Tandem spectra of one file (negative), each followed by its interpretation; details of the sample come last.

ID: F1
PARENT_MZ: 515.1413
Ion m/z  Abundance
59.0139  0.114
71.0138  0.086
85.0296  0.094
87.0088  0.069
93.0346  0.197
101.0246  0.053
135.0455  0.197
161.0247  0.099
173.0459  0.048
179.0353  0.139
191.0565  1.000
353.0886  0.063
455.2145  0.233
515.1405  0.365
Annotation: [M-H]- of C22H28O14; a weak lead is O=C(C=Cc1ccc(OC2OC(CO)C(O)C(O)C2O)c(O)c1)OC1CC(O)(C(=O)O)CC(O)C1O or something close to it. Energy setting: 27.5.
Chance of each structure for C22H28O14 [M-H]-: O=C(C=Cc1ccc(OC2OC(CO)C(O)C(O)C2O)c(O)c1)OC1CC(O)(C(=O)O)CC(O)C1O 0.34; 4-O-(4-O-glucopyranosylcaffeoyl)quinic acid, O=C(C=Cc1ccc(OC2OC(CO)C(O)C(O)C2O)c(O)c1)OC1C(O)CC(O)(C(=O)O)CC1O 0.04; none of these 0.62
Fragment ions: 515.1405 precursor; 353.0886 C16H17O9-; 191.0565 C7H11O6-; 179.0353 C9H7O4-; 173.0459 C7H9O5-; 161.0247 C9H5O3-; 135.0455 C8H7O2-; 101.0246 C4H5O3-; 93.0346 C6H5O-; 87.0088 C3H3O3-; 85.0296 C4H5O2-; 71.0138 C3H3O2-; 59.0139 C2H3O2-

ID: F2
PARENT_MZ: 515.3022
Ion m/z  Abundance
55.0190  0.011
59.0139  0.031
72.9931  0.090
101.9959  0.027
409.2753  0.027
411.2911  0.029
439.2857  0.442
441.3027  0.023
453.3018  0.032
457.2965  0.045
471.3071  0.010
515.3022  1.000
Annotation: Tentative composition C30H43O7-. Energy setting: 27.5.
Fragment ions: 515.3022 precursor; 457.2965 C28H41O5-; 453.3018 C29H41O4-; 441.3027 C28H41O4-; 439.2857 C28H39O4-; 411.2911 C27H39O3-; 409.2753 C27H37O3-; 72.9931 C2HO3-; 59.0139 C2H3O2-

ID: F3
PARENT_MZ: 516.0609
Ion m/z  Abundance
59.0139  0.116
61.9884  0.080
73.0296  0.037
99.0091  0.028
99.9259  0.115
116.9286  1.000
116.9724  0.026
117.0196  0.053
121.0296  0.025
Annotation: Fragments with one fitting formula: 117.0196 C4H5O4-, 59.0139 C2H3O2-. No confident formula. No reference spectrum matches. Energy setting: 27.5.

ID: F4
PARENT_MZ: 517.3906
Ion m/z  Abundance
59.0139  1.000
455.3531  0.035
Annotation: Tentative composition C32H53O5-. Energy setting: 27.5.
Fragment ions: 59.0139 C2H3O2-

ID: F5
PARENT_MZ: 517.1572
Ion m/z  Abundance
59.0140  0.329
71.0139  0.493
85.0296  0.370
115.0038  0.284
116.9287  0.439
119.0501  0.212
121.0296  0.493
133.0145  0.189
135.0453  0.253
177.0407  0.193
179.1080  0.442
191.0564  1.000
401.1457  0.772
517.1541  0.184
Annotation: Tentative composition C22H29O14-. Energy setting: 27.5.
Fragment ions: 517.1541 precursor; 401.1457 C18H25O10-; 191.0564 C7H11O6-; 179.1080 C11H15O2-; 177.0407 C6H9O6-; 135.0453 C8H7O2-; 133.0145 C4H5O5-; 121.0296 C7H5O2-; 119.0501 C8H7O-; 115.0038 C4H3O4-; 85.0296 C4H5O2-; 71.0139 C3H3O2-; 59.0140 C2H3O2-

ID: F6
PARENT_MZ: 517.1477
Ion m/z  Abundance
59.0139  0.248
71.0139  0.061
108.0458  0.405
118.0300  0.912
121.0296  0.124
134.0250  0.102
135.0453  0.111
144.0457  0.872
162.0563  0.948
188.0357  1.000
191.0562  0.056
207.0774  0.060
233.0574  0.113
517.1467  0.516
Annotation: Fragments with one fitting formula: 108.0458 C6H6NO-, 71.0139 C3H3O2-, 59.0139 C2H3O2-. Formula candidates: C24H25N2O11- 0.11. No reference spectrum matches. Energy setting: 27.5.

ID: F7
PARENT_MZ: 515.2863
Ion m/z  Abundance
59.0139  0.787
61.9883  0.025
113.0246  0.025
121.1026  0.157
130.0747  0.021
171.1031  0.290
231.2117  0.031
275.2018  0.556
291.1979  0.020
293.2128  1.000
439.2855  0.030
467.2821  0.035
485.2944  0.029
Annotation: Likely formula C24H40O8 ([M+CH3COO]-, ion C26H43O10-). Class: Fatty Acyls. Energy setting: 27.5.
Fragment ions: 293.2128 C18H29O3-; 275.2018 C18H27O2-; 171.1031 C9H15O3-; 121.1026 C9H13-; 59.0139 C2H3O2-

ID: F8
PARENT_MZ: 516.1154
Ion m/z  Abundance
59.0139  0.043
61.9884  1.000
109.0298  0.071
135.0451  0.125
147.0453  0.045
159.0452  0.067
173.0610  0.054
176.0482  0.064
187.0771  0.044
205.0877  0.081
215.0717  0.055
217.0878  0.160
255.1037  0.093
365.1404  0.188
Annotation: Formula candidates: C24H22NO12- 0.71. If C24H22NO12-: main product ions: 365.1404 C22H21O5-, 255.1037 C16H15O3-, 217.0878 C13H13O3-, 215.0717 C13H11O3-, 205.0877 C12H13O3-, 187.0771 C12H11O2-, 173.0610 C11H9O2-, 159.0452 C10H7O2-, 147.0453 C9H7O2-, 135.0451 C8H7O2-, 109.0298 C6H5O2-, 59.0139 C2H3O2-. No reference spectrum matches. Energy setting: 27.5.

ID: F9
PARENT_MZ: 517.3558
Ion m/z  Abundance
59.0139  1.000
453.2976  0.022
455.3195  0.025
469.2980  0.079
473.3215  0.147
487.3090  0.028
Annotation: Fragments with one fitting formula: 59.0139 C2H3O2-. Formula candidates: C30H50N2O3P- 0.11. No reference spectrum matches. Energy setting: 27.5.

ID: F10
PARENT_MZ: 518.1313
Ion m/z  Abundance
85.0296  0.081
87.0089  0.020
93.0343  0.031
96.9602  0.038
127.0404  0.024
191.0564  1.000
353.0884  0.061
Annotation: Formula candidates: C24H24NO12- 0.60; C25H28NO7S2- 0.16. The first would be C24H25NO12 as [M-H]-. If C24H24NO12-: peaks explained: 353.0884 C16H17O9-, 191.0564 C7H11O6-, 85.0296 C4H5O2-. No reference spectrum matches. Energy setting: 27.5.

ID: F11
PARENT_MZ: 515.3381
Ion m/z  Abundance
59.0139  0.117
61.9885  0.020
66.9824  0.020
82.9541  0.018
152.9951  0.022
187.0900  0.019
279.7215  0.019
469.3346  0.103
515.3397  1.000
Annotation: Losses from the precursor: CH2O2 to 469.3346. Fragments with one fitting formula: 59.0139 C2H3O2-. No confident formula. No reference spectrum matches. Energy setting: 27.5.

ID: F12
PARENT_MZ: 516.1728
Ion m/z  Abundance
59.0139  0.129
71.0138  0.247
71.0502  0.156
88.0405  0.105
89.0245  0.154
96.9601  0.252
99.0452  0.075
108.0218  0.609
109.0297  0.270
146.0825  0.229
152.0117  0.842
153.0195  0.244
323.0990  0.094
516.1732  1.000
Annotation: Likely formula C22H31NO13 ([M-H]-, ion C22H30NO13-). Class: Organooxygen compounds. Energy setting: 27.5.
Fragment ions: 516.1732 precursor; 323.0990 C12H19O10-; 153.0195 C7H5O4-; 152.0117 C7H4O4-•; 146.0825 C6H12NO3-; 109.0297 C6H5O2-; 108.0218 C6H4O2-•; 99.0452 C5H7O2-; 89.0245 C3H5O3-; 88.0405 C3H6NO2-; 71.0502 C4H7O-; 71.0138 C3H3O2-; 59.0139 C2H3O2-

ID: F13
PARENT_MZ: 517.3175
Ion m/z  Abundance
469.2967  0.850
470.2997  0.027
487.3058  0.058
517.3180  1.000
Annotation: Tentative composition C30H45O7-. Energy setting: 27.5.
Fragment ions: 517.3180 precursor; 487.3058 C29H43O6-; 469.2967 C29H41O5-

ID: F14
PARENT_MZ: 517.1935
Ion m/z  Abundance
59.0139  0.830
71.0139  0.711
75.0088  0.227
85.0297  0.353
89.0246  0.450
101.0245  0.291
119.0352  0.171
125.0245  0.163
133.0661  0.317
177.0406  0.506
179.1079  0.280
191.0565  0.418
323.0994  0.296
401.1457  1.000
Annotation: Likely formula C23H34O13 ([M-H]-, ion C23H33O13-). Energy setting: 27.5.
Fragment ions: 401.1457 C18H25O10-; 323.0994 C12H19O10-; 191.0565 C7H11O6-; 179.1079 C11H15O2-; 177.0406 C6H9O6-; 133.0661 C9H9O-; 125.0245 C6H5O3-; 119.0352 C4H7O4-; 101.0245 C4H5O3-; 89.0246 C3H5O3-; 85.0297 C4H5O2-; 75.0088 C2H3O3-; 71.0139 C3H3O2-; 59.0139 C2H3O2-

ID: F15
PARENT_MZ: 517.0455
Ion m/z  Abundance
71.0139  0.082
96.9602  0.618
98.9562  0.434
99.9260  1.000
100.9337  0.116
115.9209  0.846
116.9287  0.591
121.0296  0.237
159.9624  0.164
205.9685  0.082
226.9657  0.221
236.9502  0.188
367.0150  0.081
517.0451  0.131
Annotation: Reads as inorganic or metal-containing ion. Energy setting: 27.5.

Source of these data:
Source given for the study: Prunus persica
Instrument: Q Exactive
Project: Reference metabolome of Prunus persica, several tissues, redundant spectra removed
